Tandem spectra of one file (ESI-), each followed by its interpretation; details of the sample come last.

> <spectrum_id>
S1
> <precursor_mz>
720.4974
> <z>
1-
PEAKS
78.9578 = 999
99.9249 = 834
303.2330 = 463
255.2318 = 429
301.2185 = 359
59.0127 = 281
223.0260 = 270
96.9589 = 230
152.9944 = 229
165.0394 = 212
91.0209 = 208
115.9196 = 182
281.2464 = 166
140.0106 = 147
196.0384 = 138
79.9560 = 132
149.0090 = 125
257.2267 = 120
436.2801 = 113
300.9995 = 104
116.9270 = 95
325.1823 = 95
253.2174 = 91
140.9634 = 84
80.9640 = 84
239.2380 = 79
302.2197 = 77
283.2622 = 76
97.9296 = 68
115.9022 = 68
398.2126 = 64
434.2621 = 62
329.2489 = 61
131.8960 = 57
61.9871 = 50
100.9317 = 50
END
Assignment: Likely the lipid PE O-36:6 (C41H72NO7P, [M-H]-). Estimated probability 0.77.
Annotated peaks: 436.2801 C21H43NO6P-; 283.2622 C18H35O2-; 281.2464 C18H33O2-; 257.2267 C19H29-; 255.2318 C16H31O2-; 140.0106 C2H7NO4P-; 78.9578 O3P-; 59.0127 C2H3O2-

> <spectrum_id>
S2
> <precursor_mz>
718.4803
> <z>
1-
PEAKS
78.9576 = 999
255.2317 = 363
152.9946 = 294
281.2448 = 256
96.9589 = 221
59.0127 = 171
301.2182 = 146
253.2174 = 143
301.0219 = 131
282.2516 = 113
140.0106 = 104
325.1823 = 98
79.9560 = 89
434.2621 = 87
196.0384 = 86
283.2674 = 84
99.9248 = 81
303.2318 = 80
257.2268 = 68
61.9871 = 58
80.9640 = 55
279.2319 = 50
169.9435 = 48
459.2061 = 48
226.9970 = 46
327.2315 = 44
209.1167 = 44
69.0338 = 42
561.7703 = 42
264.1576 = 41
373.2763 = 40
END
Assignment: A weak lead: PE 36:5, C41H72NO8P, [M-H-H2O]-. This ion alone may not settle the call. Estimated probability 0.51.
Annotated peaks: 327.2315 C22H31O2-; 303.2318 C20H31O2-; 279.2319 C18H31O2-; 264.1576 C15H22NO3-; 257.2268 C19H29-; 255.2317 C16H31O2-; 209.1167 C12H17O3-; 140.0106 C2H7NO4P-; 78.9576 O3P-; 69.0338 C4H5O-; 59.0127 C2H3O2-

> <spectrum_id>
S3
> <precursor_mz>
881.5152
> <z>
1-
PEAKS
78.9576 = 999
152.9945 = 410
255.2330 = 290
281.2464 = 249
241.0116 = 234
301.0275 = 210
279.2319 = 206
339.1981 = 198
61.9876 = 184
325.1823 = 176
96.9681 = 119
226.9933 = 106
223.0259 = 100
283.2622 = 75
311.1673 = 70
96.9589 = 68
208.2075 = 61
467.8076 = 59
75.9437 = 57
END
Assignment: Ion formula C47H78O13P-; adduct and structure open. Likely class: Glycerophospholipids. This scan alone may not settle the call. Estimated probability 0.95.
Annotated peaks: 283.2622 C18H35O2-; 281.2464 C18H33O2-; 279.2319 C18H31O2-; 96.9681 H2O4P-; 78.9576 O3P-

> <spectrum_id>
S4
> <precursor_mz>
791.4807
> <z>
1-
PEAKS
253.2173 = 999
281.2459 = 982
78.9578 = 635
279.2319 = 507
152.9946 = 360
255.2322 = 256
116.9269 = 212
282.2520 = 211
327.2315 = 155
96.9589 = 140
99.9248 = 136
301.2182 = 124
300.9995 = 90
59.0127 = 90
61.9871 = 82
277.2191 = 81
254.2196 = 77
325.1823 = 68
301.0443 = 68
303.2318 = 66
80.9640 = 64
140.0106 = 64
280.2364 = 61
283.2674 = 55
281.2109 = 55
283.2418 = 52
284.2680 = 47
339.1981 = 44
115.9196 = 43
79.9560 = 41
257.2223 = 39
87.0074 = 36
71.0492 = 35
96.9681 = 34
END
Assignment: Ion formula probably C42H73NaO10P-. Likely class: Glycerophospholipids. This ion alone may not settle the call. Estimated probability 0.88.
Annotated peaks: 327.2315 C22H31O2-; 303.2318 C20H31O2-; 301.0443 C10H15NaO7P-; 283.2418 C21H31-; 281.2459 C18H33O2-; 281.2109 C17H29O3-; 279.2319 C18H31O2-; 255.2322 C16H31O2-; 78.9578 O3P-; 59.0127 C2H3O2-

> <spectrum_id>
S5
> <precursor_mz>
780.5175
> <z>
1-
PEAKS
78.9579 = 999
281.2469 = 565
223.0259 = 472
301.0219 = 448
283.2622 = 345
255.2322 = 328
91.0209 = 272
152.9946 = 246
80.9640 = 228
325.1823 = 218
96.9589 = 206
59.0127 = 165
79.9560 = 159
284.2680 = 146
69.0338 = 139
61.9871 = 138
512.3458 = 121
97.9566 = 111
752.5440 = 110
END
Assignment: Ion formula probably C43H75NO9P-. Likely class: Glycerophospholipids. Estimated probability 0.74.
Annotated peaks: 512.3458 C28H51NO5P-; 325.1823 C24H23N-•; 283.2622 C18H35O2-; 281.2469 C18H33O2-; 255.2322 C16H31O2-; 78.9579 O3P-; 69.0338 C4H5O-; 59.0127 C2H3O2-

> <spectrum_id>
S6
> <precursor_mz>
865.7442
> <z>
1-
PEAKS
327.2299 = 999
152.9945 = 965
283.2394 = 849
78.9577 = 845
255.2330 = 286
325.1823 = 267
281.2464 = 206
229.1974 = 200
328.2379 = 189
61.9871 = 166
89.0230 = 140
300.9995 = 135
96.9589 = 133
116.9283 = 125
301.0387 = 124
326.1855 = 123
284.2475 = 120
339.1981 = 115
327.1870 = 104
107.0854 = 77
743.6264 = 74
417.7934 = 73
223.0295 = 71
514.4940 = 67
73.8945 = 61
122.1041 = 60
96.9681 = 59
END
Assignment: Formula: undetermined. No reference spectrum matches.

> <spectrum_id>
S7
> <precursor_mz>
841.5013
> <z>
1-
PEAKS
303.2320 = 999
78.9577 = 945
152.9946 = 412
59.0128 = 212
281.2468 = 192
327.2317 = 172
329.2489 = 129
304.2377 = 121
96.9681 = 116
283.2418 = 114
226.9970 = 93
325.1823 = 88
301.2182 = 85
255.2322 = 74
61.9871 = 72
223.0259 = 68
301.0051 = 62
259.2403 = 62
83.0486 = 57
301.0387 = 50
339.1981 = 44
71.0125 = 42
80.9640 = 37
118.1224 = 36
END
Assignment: Ion formula probably C46H75NaO10P-.
Annotated peaks: 327.2317 C22H31O2-; 303.2320 C20H31O2-; 283.2418 C21H31-; 281.2468 C18H33O2-; 259.2403 C19H31-; 255.2322 C16H31O2-; 96.9681 H2O4P-; 78.9577 O3P-; 71.0125 C3H3O2-; 59.0128 C2H3O2-

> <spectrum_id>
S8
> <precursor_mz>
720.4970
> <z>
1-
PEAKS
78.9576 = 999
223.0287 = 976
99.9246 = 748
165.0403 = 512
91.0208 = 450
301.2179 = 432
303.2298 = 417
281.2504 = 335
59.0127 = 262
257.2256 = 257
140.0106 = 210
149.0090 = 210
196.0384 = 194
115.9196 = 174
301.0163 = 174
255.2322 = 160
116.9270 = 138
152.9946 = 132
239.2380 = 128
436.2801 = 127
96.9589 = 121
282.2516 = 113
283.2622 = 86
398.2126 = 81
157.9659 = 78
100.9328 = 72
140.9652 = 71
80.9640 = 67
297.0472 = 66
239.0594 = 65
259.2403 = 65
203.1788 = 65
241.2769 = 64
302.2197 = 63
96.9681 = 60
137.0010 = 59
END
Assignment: Ion formula probably C41H71NO7P-. This ion alone may not settle the call.

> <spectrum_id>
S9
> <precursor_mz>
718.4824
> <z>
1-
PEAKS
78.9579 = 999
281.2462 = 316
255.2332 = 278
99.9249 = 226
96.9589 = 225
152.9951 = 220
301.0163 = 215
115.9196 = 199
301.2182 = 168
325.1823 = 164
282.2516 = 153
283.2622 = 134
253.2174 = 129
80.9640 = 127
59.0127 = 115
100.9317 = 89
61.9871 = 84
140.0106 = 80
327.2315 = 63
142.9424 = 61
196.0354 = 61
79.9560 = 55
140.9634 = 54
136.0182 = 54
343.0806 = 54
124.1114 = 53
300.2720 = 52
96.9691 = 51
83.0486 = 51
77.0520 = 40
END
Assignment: Ion formula probably C41H69NO7P-. This ion alone may not settle the call. Estimated probability 0.63.
Annotated peaks: 327.2315 C22H31O2-; 325.1823 C24H23N-•; 283.2622 C18H35O2-; 281.2462 C18H33O2-; 140.0106 C2H7NO4P-; 124.1114 C8H14N-; 96.9691 H2O4P-; 78.9579 O3P-; 59.0127 C2H3O2-

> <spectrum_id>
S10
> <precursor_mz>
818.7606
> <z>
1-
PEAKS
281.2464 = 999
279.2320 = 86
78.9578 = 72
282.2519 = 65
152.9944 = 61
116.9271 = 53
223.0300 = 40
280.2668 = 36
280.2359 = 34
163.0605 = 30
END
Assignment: Ion formula probably C52H100NO5-. Estimated probability 0.62.
Annotated peaks: 281.2464 C18H33O2-; 279.2320 C18H31O2-

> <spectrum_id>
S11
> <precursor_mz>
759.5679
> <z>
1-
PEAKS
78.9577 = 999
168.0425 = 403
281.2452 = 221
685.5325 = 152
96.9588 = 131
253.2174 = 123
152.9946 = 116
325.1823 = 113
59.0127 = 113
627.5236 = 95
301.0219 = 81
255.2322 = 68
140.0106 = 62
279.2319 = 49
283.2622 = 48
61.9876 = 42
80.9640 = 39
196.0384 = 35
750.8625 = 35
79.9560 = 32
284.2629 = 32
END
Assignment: Ion formula probably C41H80N2O8P-. Estimated probability 0.61.
Annotated peaks: 283.2622 C18H35O2-; 281.2452 C18H33O2-; 279.2319 C18H31O2-; 255.2322 C16H31O2-; 168.0425 C4H11NO4P-; 140.0106 C2H7NO4P-; 78.9577 O3P-; 59.0127 C2H3O2-

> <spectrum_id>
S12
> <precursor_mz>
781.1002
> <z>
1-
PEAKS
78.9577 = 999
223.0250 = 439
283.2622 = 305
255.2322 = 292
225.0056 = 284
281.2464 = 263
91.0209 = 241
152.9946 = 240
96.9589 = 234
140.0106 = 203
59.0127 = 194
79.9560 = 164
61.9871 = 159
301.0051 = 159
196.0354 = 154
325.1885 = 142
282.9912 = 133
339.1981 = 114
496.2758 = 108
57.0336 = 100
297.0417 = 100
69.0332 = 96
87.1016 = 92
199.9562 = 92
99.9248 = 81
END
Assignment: Formula: undetermined. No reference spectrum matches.

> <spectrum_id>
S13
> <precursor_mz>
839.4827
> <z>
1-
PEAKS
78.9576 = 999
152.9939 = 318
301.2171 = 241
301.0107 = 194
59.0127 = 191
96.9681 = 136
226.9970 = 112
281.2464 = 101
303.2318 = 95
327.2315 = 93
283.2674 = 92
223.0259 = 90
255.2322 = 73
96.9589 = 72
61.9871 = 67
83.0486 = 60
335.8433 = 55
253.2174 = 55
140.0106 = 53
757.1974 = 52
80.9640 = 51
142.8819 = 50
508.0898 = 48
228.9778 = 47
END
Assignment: Ion formula probably C46H73NaO10P-.
Annotated peaks: 327.2315 C22H31O2-; 303.2318 C20H31O2-; 281.2464 C18H33O2-; 255.2322 C16H31O2-; 96.9681 H2O4P-; 78.9576 O3P-; 59.0127 C2H3O2-

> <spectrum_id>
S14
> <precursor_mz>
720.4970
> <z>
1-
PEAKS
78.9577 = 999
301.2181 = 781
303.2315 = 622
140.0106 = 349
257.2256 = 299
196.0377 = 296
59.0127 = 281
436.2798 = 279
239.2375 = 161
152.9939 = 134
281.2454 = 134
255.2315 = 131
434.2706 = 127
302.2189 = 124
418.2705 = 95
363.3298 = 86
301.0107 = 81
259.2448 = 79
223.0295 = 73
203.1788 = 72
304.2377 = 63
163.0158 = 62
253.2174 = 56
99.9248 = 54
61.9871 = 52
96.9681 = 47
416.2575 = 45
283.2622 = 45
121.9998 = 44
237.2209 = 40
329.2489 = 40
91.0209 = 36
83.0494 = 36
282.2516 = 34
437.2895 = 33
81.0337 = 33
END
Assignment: Likely the lipid PE O-36:6 (C41H72NO7P, [M-H]-). Estimated probability 0.79.
Annotated peaks: 436.2798 C21H43NO6P-; 418.2705 C21H41NO5P-; 303.2315 C20H31O2-; 283.2622 C18H35O2-; 281.2454 C18H33O2-; 257.2256 C19H29-; 255.2315 C16H31O2-; 239.2375 C16H31O-; 237.2209 C16H29O-; 203.1788 C15H23-; 163.0158 C5H8O4P-; 140.0106 C2H7NO4P-; 121.9998 C2H5NO3P-; 96.9681 H2O4P-; 78.9577 O3P-; 59.0127 C2H3O2-

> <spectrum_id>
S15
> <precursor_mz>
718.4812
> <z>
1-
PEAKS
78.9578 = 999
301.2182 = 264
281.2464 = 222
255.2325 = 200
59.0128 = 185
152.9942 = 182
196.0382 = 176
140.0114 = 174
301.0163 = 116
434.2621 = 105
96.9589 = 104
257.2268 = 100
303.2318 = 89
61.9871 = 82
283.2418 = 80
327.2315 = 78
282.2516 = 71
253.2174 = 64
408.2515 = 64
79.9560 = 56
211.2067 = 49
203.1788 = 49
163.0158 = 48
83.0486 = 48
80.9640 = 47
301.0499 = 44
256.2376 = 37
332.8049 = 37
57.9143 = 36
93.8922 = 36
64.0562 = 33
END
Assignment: Ion formula probably C41H69NO7P-. Likely class: Glycerophospholipids. Estimated probability 0.55.
Annotated peaks: 408.2515 C26H34NO3-; 327.2315 C22H31O2-; 303.2318 C20H31O2-; 283.2418 C21H31-; 281.2464 C18H33O2-; 257.2268 C19H29-; 203.1788 C15H23-; 163.0158 C5H8O4P-; 140.0114 C2H7NO4P-; 78.9578 O3P-; 59.0128 C2H3O2-

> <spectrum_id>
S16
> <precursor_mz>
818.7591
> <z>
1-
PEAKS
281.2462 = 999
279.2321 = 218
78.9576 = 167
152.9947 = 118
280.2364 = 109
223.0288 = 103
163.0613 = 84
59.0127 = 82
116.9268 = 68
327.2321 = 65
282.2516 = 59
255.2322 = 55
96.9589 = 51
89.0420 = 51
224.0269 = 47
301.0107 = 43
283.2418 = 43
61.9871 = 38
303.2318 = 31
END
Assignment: Ion formula probably C52H100NO5-. Estimated probability 0.62.
Annotated peaks: 327.2321 C22H31O2-; 283.2418 C21H31-; 281.2462 C18H33O2-; 279.2321 C18H31O2-; 255.2322 C16H31O2-; 59.0127 C2H3O2-

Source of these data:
Source given for the study: Rattus norvegicus
Mass spectrometer: Thermo Q Exactive HF-X Orbitrap
Sample metadata: method: negative ion mode, reversed phase HSS T3; material: Rat H9C2 cell line; chromatography: Reversed phase; ACQUITY UPLC HSS T3 (100 x 2.1mm,1.8um)
Title: The metabolic effects of succinylation and desuccinylation of HADHB at lysine 292
